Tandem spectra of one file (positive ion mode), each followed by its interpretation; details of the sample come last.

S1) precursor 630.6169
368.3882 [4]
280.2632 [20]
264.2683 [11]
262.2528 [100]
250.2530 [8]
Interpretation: Tentatively the lipid Cer 42:2;O2 (C42H81NO3, [M+H-H2O]+). It comes off at 64.6 min.
Assigned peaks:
  250.2530: C17H32N+
  262.2528: C18H32N+
  264.2683: C18H34N+
  280.2632: C18H34NO+
  368.3882: C24H50NO+

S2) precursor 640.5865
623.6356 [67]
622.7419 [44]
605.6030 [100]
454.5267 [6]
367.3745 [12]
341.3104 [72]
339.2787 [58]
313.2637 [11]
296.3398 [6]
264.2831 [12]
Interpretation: Best ion formula, uncertain: C39H78NO5+. Much of the strong signal is not assigned to this ion. It comes off at 63.2 min.

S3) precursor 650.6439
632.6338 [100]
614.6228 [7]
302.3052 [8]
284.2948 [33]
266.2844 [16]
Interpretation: Tentatively the lipid Cer 42:1;O2 (C42H83NO3, [M+H]+). It comes off at 64.2 min.
Assigned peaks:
  266.2844: C18H36N+
  284.2948: C18H38NO+
  302.3052: C18H40NO2+
  614.6228: C42H80NO+
  632.6338: C42H82NO2+

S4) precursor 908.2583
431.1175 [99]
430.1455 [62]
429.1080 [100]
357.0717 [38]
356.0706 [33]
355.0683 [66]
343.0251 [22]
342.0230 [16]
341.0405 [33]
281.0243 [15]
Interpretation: Reads as siloxane background ion. A better scan would help confirm this. It comes off at 66.3 min.

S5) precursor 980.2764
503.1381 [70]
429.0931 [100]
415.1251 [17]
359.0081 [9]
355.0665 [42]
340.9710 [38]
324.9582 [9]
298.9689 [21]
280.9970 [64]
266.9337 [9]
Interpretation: Reads as siloxane background ion. A better scan would help confirm this. It comes off at 67.3 min.

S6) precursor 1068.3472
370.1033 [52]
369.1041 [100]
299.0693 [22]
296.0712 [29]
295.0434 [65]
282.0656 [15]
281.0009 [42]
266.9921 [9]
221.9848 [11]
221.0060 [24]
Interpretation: Reads as siloxane background ion. A better scan would help confirm this. It comes off at 68.8 min.

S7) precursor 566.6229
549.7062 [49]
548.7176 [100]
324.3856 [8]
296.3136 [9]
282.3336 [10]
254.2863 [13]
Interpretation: Reads as inorganic or metal-containing ion. It comes off at 70.2 min.

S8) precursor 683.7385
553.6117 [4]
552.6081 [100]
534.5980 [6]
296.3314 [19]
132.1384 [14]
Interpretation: Reads as inorganic or metal-containing ion. It comes off at 69.2 min.

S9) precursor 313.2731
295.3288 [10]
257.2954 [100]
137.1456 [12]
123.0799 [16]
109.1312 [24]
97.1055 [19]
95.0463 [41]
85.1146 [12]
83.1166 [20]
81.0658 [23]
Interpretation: Best ion formula, uncertain: C19H37O3+. Much of the strong signal is not assigned to this ion. It comes off at 63.1 min.

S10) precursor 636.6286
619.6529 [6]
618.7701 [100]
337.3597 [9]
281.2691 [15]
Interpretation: Best ion formula, uncertain: C41H82NO3+. Much of the strong signal is not assigned to this ion. It comes off at 64.5 min.

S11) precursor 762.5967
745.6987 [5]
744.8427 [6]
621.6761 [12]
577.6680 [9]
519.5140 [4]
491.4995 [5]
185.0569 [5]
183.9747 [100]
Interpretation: Best ion formula, uncertain: C42H85NO8P+. A better scan would help confirm this. Much of the strong signal is not assigned to this ion. It comes off at 66.9 min.

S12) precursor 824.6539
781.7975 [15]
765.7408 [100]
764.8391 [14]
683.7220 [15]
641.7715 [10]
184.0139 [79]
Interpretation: Best ion formula, uncertain: C48H91NO7P+. A better scan would help confirm this. Much of the strong signal is not assigned to this ion. It comes off at 65.7 min.

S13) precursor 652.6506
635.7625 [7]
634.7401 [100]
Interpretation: Best ion formula, uncertain: C42H84NO3+. What was isolated is the M+2 isotope of that ion. It comes off at 65.5 min.

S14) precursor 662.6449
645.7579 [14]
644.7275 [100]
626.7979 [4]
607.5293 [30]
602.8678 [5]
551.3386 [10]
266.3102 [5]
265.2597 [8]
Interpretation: Reads as inorganic or metal-containing ion. It comes off at 64.6 min.

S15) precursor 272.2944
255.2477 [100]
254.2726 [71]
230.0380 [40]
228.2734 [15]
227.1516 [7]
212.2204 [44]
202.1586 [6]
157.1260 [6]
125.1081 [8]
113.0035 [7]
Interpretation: Best ion formula, uncertain: C17H38NO+. A better scan would help confirm this. Much of the strong signal is not assigned to this ion. It comes off at 68.7 min.

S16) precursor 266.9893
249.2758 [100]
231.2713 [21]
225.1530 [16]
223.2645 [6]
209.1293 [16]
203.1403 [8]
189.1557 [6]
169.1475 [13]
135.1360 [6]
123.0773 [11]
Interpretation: Reads as inorganic or metal-containing ion. A better scan would help confirm this. It comes off at 64.9 min.

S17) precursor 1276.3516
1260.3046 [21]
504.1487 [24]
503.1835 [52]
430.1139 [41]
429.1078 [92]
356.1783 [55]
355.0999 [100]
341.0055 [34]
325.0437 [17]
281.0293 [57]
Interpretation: Reads as siloxane background ion. A better scan would help confirm this. It comes off at 70.0 min.

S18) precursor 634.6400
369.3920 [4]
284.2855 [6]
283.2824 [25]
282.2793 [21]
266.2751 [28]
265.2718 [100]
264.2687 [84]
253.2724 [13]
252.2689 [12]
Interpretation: Best ion formula, uncertain: C42H82NO2+. What was isolated is the M+2 isotope of that ion. It comes off at 65.4 min.

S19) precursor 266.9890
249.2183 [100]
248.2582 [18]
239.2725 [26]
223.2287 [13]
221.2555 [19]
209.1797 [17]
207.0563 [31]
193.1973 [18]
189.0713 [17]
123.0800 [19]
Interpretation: Reads as inorganic or metal-containing ion. A better scan would help confirm this. It comes off at 66.0 min.

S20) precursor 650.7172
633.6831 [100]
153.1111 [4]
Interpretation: Reads as inorganic or metal-containing ion. A better scan would help confirm this. It comes off at 70.1 min.

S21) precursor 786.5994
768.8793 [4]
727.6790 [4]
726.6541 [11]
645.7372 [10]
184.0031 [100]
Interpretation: Best ion formula, uncertain: C44H85NO8P+. Likely class: Glycerophospholipids. It comes off at 64.8 min.

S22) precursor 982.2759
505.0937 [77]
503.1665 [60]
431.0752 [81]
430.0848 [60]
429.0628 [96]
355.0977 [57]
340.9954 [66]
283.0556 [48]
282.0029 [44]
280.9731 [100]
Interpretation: Reads as siloxane background ion. A better scan would help confirm this. It comes off at 67.3 min.

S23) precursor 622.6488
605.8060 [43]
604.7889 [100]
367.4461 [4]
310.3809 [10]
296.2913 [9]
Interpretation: Best ion formula, uncertain: C41H84NO2+. It comes off at 64.8 min.

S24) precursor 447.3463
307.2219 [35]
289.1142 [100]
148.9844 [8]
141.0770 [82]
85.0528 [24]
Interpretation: Best ion formula, uncertain: C28H47O4+. A better scan would help confirm this. Much of the strong signal is not assigned to this ion. It comes off at 65.1 min.

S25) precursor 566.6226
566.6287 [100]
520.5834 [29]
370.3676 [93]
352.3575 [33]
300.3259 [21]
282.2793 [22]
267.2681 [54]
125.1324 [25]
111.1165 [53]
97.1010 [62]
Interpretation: Likely formula C38H79NO ([M+H]+, ion C38H80NO+). It comes off at 67.5 min.
Assigned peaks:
  97.1010: C7H13+
  111.1165: C8H15+
  125.1324: C9H17+
  267.2681: C18H35O+
  300.3259: C19H42NO+
  566.6287: precursor
Possible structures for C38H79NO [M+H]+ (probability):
  CCCCCCCCCCCCCCCCCCC[NH+]([O-])CCCCCCCCCCCCCCCCCCC (in silico) 0.11
  other 0.89

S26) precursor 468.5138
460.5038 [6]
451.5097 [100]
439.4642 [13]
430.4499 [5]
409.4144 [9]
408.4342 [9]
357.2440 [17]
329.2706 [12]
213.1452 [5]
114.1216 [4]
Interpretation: Best ion formula, uncertain: C31H66NO+. It comes off at 69.9 min.

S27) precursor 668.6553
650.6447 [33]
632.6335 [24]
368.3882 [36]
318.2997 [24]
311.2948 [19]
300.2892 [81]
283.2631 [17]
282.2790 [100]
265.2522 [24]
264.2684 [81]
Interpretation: Tentatively the lipid Cer 42:0;O3 (C42H85NO4, [M+H]+). It comes off at 64.5 min.
Assigned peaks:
  264.2684: C18H34N+
  265.2522: C18H33O+
  282.2790: C18H36NO+
  283.2631: C18H35O2+
  300.2892: C18H38NO2+
  311.2948: C20H39O2+
  318.2997: C18H40NO3+
  368.3882: C24H50NO+
  632.6335: C42H82NO2+
  650.6447: C42H84NO3+

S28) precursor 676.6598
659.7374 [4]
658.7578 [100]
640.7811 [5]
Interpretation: The ion is C44H86NO3+. A better scan would help confirm this. Much of the strong signal is not assigned to this ion. It comes off at 65.4 min.

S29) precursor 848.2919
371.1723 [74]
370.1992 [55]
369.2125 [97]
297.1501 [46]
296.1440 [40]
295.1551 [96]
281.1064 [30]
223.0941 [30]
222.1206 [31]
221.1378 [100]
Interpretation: Reads as siloxane background ion. A better scan would help confirm this. It comes off at 66.3 min.

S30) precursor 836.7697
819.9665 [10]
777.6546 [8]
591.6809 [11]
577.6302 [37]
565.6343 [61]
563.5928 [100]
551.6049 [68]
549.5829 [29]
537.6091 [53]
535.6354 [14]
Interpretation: Best ion formula, uncertain: C52H102NO6+. It comes off at 70.9 min.

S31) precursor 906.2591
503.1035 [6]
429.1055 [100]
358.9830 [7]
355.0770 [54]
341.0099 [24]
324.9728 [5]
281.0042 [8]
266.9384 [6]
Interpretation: Reads as siloxane background ion. A better scan would help confirm this. It comes off at 66.2 min.

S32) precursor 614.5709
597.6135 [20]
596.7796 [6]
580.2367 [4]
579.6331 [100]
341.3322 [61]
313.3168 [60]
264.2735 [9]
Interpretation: Best ion formula, uncertain: C37H76NO5+. Much of the strong signal is not assigned to this ion. It comes off at 63.0 min.

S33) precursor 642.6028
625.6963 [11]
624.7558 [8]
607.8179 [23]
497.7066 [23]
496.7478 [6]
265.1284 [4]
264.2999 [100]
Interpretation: Best ion formula, uncertain: C39H80NO5+. Much of the strong signal is not assigned to this ion. It comes off at 65.0 min.

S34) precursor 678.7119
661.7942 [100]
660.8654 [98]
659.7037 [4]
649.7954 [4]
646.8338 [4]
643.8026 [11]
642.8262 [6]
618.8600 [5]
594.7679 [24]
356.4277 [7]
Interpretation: Reads as inorganic or metal-containing ion. It comes off at 68.5 min.

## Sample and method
Sample origin: Homo sapiens
MS platform: LTQ Orbitrap Velos
Preparation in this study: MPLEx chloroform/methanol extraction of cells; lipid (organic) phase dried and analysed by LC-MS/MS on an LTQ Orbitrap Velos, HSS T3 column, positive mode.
Material: primary lung fibroblasts
Time: 12 h
Treatment: mock infection (no virus)
Method: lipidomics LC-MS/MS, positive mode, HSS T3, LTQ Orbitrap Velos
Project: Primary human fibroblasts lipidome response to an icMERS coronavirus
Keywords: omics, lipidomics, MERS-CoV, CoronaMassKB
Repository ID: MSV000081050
